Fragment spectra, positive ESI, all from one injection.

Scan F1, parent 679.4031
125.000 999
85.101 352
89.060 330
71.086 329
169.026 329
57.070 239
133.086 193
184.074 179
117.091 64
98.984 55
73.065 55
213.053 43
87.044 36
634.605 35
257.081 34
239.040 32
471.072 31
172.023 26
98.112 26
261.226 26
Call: By mass alone: 133.086 C6H13O3+, 117.091 C6H13O2+, 89.060 C4H9O2+, 85.101 C6H13+, 73.065 C4H9O+, 71.086 C5H11+, 57.070 C4H9+. Often a marker: 133.086 (polyethylene glycol unit), 89.060 (polyethylene glycol unit); isomers are possible. Formula candidates: C35H60NaO11+ (score 0.25, explains 88%). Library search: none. RT = 144 s

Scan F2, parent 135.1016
73.065 999 C4H9O+ (piece *CCOCC)
107.086 355
119.086 240
93.070 174
89.060 149 C4H9O2+
91.054 84
79.054 78
85.052 68
113.047 57
108.055 30
107.049 23
55.055 22
117.070 21
105.070 20
117.091 18
81.070 18
67.055 18
128.971 17
74.068 16
67.041 15
109.065 14
Call: [M+H]+ of C6H14O3, probably 2-(2-Ethoxyethoxy)ethanol, CCOCCOCCO. A better scan would help confirm this. Estimated probability 0.74. RT = 144 s.
Ranked candidates for C6H14O3 [M+H]+: 2-(2-Ethoxyethoxy)ethanol, CCOCCOCCO (0.74); none of these (0.26)

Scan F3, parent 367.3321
306.279 999 C20H36NO+
367.332 254 C22H43N2O2+ (precursor)
350.306 178 C22H40NO2+
307.282 121
88.076 52 C4H10NO+
98.060 30
351.309 28
81.070 20
69.070 19
95.086 16
105.102 14
55.055 13
67.055 12
83.086 11
Call: [M+H]+ of C22H42N2O2; a weak lead is N-[2-(2-hydroxyethylamino)ethyl]octadeca-9,12-dienamide, CCCCCC=CCC=CCCCCCCCC(=O)NCCNCCO or something close to it. Estimated probability 0.52. RT = 145 s.
Ranked candidates for C22H42N2O2 [M+H]+: N-[2-(2-hydroxyethylamino)ethyl]octadeca-9,12-dienamide, CCCCCC=CCC=CCCCCCCCC(=O)NCCNCCO (0.32); none of these (0.68)

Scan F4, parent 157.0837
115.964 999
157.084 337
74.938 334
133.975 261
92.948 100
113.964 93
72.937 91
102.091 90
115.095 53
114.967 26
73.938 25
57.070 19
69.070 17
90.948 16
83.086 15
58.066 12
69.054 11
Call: Ion formula probably C6H14NaO3+. Another ion of the same compound would help confirm this. Some main peaks are unassigned, so the spectrum may be mixed. RT = 146 s

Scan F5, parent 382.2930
308.295 999 C20H38NO+
306.279 883 C20H36NO+
382.294 854 C20H41NNaO4+ (precursor)
307.283 406
132.102 363 C6H14NO2+
309.298 262
69.045 260
341.166 202
352.321 191
353.325 87
145.043 86
57.070 58 C4H9+
98.060 58 C5H8NO+
192.165 50
129.048 47
81.070 43 C6H9+
69.070 41 C5H9+
78.022 40
71.086 39
59.050 39
Call: [M+Na]+ of C20H41NO4; a weak lead is 2-[bis(2-hydroxyethyl)amino]ethyl tetradecanoate, CCCCCCCCCCCCCC(=O)OCCN(CCO)CCO or something close to it. Another ion of the same compound would help confirm this. Estimated probability 0.66. RT = 147 s

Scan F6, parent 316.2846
88.076 999 C4H10NO+
142.086 736 C7H12NO2+
106.086 722 C4H12NO2+
271.206 511
57.070 357 C4H9+
255.231 347 C16H31O2+
215.143 333
298.310 220
316.288 215 C18H38NO3+ (precursor)
158.081 184
149.097 139 C10H13O+
163.111 132 C11H15O+
81.070 117 C6H9+
249.233 115
100.076 113 C5H10NO+
181.936 103
293.077 101
253.198 101
154.133 99
275.063 98
83.086 96 C6H11+
70.066 94 C4H8N+
103.931 89
91.910 89
55.055 83 C4H7+
55.976 75
Call: Ion C18H38NO3+, likely [M+H]+ of C18H37NO3; structure open. Estimated probability 0.81. RT = 147 s.
Ranked candidates for C18H37NO3 [M+H]+: N,N-bis(2-hydroxyethyl)tetradecanamide, CCCCCCCCCCCCCC(=O)N(CCO)CCO (0.38); none of these (0.62)

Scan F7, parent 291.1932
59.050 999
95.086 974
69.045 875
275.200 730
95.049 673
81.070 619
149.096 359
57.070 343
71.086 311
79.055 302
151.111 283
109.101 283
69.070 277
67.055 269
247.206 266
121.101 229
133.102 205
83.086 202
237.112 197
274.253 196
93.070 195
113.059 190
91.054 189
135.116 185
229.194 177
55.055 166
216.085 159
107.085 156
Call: By mass alone: 135.116 C10H15+, 121.101 C9H13+, 109.101 C8H13+, 107.085 C8H11+, 95.086 C7H11+, 95.049 C6H7O+, 93.070 C7H9+, 91.054 C7H7+, 83.086 C6H11+, 81.070 C6H9+, 79.055 C6H7+, 71.086 C5H11+, 69.070 C5H9+, 69.045 C3H5N2+, 67.055 C5H7+, 59.050 C3H7O+, 57.070 C4H9+, 55.055 C4H7+. Often a marker: 91.054 (benzyl or tropylium); isomers are possible. Formula: undetermined. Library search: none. RT = 148 s

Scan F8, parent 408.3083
408.310 999 C22H43NNaO4+ (precursor)
132.102 643 C6H14NO2+
214.987 97
69.045 89
232.997 39
114.092 36 C6H12NO+
230.981 29
91.913 23
80.900 21
69.088 21
57.071 20
Call: Ion C22H43NNaO4+, likely [M+Na]+ of C22H43NO4; structure open. Another ion of the same compound would help confirm this. Estimated probability 0.87. RT = 148 s

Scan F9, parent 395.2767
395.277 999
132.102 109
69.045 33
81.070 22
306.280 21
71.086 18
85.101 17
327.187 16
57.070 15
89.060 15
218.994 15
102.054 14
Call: By mass alone: 132.102 C6H14NO2+, 89.060 C4H9O2+, 85.101 C6H13+, 81.070 C6H9+, 71.086 C5H11+, 69.045 C3H5N2+, 57.070 C4H9+. Formula: undetermined. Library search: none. RT = 149 s

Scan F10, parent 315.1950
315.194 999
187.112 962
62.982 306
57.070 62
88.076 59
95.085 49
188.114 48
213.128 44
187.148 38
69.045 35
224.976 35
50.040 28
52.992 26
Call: By mass alone: 95.085 C7H11+, 88.076 C4H10NO+, 57.070 C4H9+. Formula: undetermined. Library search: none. RT = 150 s

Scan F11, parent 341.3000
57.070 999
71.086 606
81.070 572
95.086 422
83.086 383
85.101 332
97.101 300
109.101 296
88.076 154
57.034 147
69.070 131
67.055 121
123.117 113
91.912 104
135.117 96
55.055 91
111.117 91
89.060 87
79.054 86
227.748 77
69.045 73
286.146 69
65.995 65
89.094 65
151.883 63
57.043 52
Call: By mass alone: 135.117 C10H15+, 123.117 C9H15+, 111.117 C8H15+, 109.101 C8H13+, 97.101 C7H13+, 95.086 C7H11+, 89.060 C4H9O2+, 88.076 C4H10NO+, 85.101 C6H13+, 83.086 C6H11+, 81.070 C6H9+, 79.054 C6H7+, 71.086 C5H11+, 69.070 C5H9+, 69.045 C3H5N2+, 67.055 C5H7+, 57.070 C4H9+, 57.034 C3H5O+, 55.055 C4H7+. Formula: undetermined. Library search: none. RT = 150 s

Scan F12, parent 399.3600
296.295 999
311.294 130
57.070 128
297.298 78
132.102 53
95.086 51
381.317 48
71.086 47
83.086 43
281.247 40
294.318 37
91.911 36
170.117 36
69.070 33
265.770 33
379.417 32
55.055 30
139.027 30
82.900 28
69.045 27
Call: By mass alone: 132.102 C6H14NO2+, 95.086 C7H11+, 57.070 C4H9+. Formula: undetermined. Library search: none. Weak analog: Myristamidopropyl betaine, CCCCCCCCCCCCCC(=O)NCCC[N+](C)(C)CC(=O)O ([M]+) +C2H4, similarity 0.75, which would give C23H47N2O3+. RT = 151 s

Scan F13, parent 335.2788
89.060 999
57.070 490 C4H9+
71.086 446 C5H11+
133.086 414
85.101 360 C6H13+
69.045 294
195.122 229 C8H19O5+
81.070 158 C6H9+
109.101 92 C8H13+
95.086 92 C7H11+
83.086 68 C6H11+
97.101 49 C7H13+
80.948 44
67.055 43 C5H7+
147.118 42
274.913 40
69.070 36
Call: [M+H]+ of C18H38O5; a weak lead is 2-[2-[2-(2-decoxyethoxy)ethoxy]ethoxy]ethanol, CCCCCCCCCCOCCOCCOCCOCCO or something close to it. Class: Organooxygen compounds. Estimated probability 0.67. RT = 151 s.
Ranked candidates for C18H38O5 [M+H]+: 2-[2-[2-(2-decoxyethoxy)ethoxy]ethoxy]ethanol, CCCCCCCCCCOCCOCCOCCOCCO (0.67); none of these (0.33)

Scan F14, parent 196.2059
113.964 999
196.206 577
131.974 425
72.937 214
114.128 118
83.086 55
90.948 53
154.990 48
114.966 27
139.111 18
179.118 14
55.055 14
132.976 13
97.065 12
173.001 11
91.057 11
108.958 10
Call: Likely inorganic or metal-containing ion. Estimated probability 0.80. RT = 151 s

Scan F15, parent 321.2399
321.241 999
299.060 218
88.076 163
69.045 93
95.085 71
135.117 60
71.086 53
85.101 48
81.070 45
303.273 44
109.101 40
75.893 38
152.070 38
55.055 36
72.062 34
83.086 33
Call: Likely siloxane background ion. A better scan would help confirm this. Estimated probability 0.93. RT = 153 s

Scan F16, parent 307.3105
307.311 999 C20H39N2+ (precursor)
69.045 98 C3H5N2+
95.086 60 C7H11+
57.071 34 C4H9+
109.101 31 C8H13+
81.070 26 C6H9+
71.086 24 C5H11+
69.070 22 C5H9+
67.054 21 C5H7+
123.117 18 C9H15+
73.939 15
107.086 15 C8H11+
83.086 14 C6H11+
143.065 14
97.065 13
60.085 11
Call: Ion formula probably C20H39N2+. Estimated probability 0.71. RT = 154 s

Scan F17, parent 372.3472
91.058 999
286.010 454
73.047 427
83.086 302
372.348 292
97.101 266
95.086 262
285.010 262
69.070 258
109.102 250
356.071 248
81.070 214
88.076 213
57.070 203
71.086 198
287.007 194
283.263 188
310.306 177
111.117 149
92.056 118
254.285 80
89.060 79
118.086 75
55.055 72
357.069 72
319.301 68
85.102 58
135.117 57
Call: Ion formula probably C22H46NO3+. The call may need more than this one scan. Some main peaks are unassigned, so the spectrum may be mixed. RT = 154 s

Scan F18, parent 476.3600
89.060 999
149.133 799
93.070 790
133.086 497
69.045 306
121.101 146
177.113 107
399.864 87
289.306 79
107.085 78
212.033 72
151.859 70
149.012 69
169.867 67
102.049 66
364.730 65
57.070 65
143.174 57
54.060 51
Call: By mass alone: 149.133 C11H17+, 133.086 C6H13O3+, 121.101 C9H13+, 107.085 C8H11+, 93.070 C7H9+, 89.060 C4H9O2+, 69.045 C3H5N2+, 57.070 C4H9+. Often a marker: 133.086 (polyethylene glycol unit), 89.060 (polyethylene glycol unit); isomers are possible. Formula candidates: C25H50NO7+ (score 0.10, explains 56%). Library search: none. RT = 154 s

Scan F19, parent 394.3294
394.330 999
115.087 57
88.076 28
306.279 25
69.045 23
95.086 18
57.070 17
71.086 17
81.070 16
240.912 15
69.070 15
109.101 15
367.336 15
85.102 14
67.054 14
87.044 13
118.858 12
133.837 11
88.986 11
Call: By mass alone: 115.087 C5H11N2O+, 109.101 C8H13+, 95.086 C7H11+, 88.076 C4H10NO+, 87.044 C4H7O2+, 85.102 C6H13+, 81.070 C6H9+, 71.086 C5H11+, 69.070 C5H9+, 69.045 C3H5N2+, 67.054 C5H7+, 57.070 C4H9+. Formula: undetermined. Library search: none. RT = 155 s

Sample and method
Instrument: Q Exactive
Run type: blank
Dataset: ONR Primary - Rat - fecal
Repository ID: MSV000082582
